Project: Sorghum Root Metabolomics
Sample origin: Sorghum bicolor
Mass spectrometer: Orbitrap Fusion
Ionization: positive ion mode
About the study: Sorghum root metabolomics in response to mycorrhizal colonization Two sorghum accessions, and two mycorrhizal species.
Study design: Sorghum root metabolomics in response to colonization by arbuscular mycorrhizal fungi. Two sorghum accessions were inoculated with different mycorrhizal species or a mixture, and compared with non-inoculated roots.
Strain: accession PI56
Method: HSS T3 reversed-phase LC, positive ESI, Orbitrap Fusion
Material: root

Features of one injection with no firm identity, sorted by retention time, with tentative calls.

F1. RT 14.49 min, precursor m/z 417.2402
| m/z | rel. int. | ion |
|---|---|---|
| 263.2365 | 20 | C18H31O+ |
| 245.2253 | 14 | C18H29+ |
| 175.1472 | 10 | C13H19+ |
| 155.0099 | 100 | C3H8O5P+ |
| 147.1165 | 9 | C11H15+ |
| 135.1159 | 9 | C10H15+ |
| 133.1007 | 14 | C10H13+ |
| 123.1161 | 11 | C9H15+ |
| 121.1007 | 14 | C9H13+ |
| 119.0851 | 9 | C9H11+ |
| 109.1006 | 26 | C8H13+ |
| 98.9836 | 38 | H4O4P+ |
| 95.0850 | 44 | C7H11+ |
| 81.0694 | 29 | C6H9+ |
ID: Best ion formula, uncertain: C21H38O6P+.
Ranked candidates for C21H37O6P [M+H]+: CPA(18:2(9Z,12Z)/0:0), CCCCCC=CCC=CCCCCCCCC(=O)OCC1COP(=O)(O)O1 (43%) | something else (57%)

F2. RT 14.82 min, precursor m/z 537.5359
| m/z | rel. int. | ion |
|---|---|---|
| 299.3053 | 6 | C18H39N2O+ |
| 282.2791 | 100 | C18H36NO+ |
| 282.2435 | 5 |  |
| 281.2949 | 16 | C18H37N2+ |
ID: Likely N-[2-(hexadecanoylamino)ethyl]hexadecanamide, CCCCCCCCCCCCCCCC(=O)NCCNC(=O)CCCCCCCCCCCCCCC or a close isomer (C34H68N2O2, [M+H]+). Likely class: Fatty Acyls.
Ranked candidates for C34H68N2O2 [M+H]+: N-[2-(hexadecanoylamino)ethyl]hexadecanamide, CCCCCCCCCCCCCCCC(=O)NCCNC(=O)CCCCCCCCCCCCCCC (72%) | 2-hexyl-N-[2-(2-hexyldecanoylamino)ethyl]decanamide, CCCCCCCCC(CCCCCC)C(=O)NCCNC(=O)C(CCCCCC)CCCCCCCC (4%) | something else (24%)

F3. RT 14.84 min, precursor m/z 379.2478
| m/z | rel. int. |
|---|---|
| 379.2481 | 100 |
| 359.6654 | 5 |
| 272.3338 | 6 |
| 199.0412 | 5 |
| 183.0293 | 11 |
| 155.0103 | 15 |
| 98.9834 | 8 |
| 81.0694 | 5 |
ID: The ion is C22H35O5+. This scan alone may not settle the call.
